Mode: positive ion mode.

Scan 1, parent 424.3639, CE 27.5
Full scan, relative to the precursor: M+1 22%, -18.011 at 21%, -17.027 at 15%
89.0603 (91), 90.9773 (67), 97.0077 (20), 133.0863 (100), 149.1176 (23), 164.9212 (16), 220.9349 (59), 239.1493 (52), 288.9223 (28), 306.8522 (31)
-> Tentatively Laureth-5, CCCCCCCCCCCCOCCOCCOCCOCCOCCO or a related isomer (C22H46O6, [M+NH4]+). This spectrum alone may not be enough to confirm it. Confidence 0.52. tR 4.3 min.
Structure candidates for C22H46O6 [M+NH4]+, most likely first: 0.52 Laureth-5, CCCCCCCCCCCCOCCOCCOCCOCCOCCO; 0.48 none of these
Peak formulas, by exact mass: 239.1493 C10H23O6+; 149.1176 C7H17O3+

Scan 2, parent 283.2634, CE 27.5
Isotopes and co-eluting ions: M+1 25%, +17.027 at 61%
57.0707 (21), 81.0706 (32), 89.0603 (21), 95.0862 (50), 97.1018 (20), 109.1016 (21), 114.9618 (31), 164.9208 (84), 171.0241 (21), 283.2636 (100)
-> Likely formula C18H34O2 ([M+H]+, ion C18H35O2+). Confidence 0.91. tR 4.3 min.
Peak formulas, by exact mass: 283.2636 C18H35O2+ (precursor); 109.1016 C8H13+; 97.1018 C7H13+; 95.0862 C7H11+; 81.0706 C6H9+; 57.0707 C4H9+

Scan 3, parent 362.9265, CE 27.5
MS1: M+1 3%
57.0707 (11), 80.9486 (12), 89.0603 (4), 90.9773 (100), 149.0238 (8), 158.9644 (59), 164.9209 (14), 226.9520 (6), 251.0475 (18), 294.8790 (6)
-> Reads as salt cluster ion (C5H5O10Na6+). Confidence 0.94. tR 4.3 min.

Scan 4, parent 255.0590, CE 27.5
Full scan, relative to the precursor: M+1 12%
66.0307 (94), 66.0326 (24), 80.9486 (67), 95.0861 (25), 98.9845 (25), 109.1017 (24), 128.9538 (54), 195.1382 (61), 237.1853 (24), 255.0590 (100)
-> No annotation. tR 4.3 min.

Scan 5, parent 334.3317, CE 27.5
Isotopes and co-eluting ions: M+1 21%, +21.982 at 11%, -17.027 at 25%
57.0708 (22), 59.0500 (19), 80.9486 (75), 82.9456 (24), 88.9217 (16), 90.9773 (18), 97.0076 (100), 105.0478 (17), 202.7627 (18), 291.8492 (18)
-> Ion formula probably C19H44NO3+. A better scan would help confirm this. Some main peaks are unassigned, so the spectrum may be mixed. tR 4.3 min.

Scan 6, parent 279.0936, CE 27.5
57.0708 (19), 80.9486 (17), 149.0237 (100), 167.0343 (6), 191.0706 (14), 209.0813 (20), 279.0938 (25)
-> Ion formula probably C18H16OP+. This spectrum alone may not be enough to confirm it. Some main peaks are unassigned, so the spectrum may be mixed. The spectrum may be mixed. tR 4.4 min.

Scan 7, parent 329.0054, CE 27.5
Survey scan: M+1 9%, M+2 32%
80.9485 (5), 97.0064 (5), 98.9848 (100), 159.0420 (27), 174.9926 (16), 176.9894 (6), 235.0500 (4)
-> Ion formula probably C9H19Cl3O4P+. The selected precursor is its M+2 isotope peak. tR 4.4 min.

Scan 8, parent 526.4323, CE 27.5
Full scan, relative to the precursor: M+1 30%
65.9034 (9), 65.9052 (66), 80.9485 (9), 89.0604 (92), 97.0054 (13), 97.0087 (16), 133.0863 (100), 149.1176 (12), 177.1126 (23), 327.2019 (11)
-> Likely formula C27H56O8 ([M+NH4]+, ion C27H60NO8+). A better scan would help confirm this. Confidence 0.86. tR 4.4 min.
Structure candidates for C27H56O8 [M+NH4]+, most likely first: 0.13 CCCCCCCCCCCCCOCCOCCOCCOCCOCCOCCOCCO; 0.05 CCCCCCCCCCCC(C)OCCOCCOCCOCCOCCOCCOCCO (in silico); 0.82 none of these
Peak formulas, by exact mass: 327.2019 C14H31O8+; 149.1176 C7H17O3+

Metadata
Organism: Homo sapiens
MS platform: Thermo Q Exactive Orbitrap
Sample metadata: treatment: adipogenic differentiation cocktail; time: day 19; strain: TERT-hWA; extract: hexane phase; method: hexane phase; reversed phase C18; positive mode; material: Adipocyte spheroids
Project: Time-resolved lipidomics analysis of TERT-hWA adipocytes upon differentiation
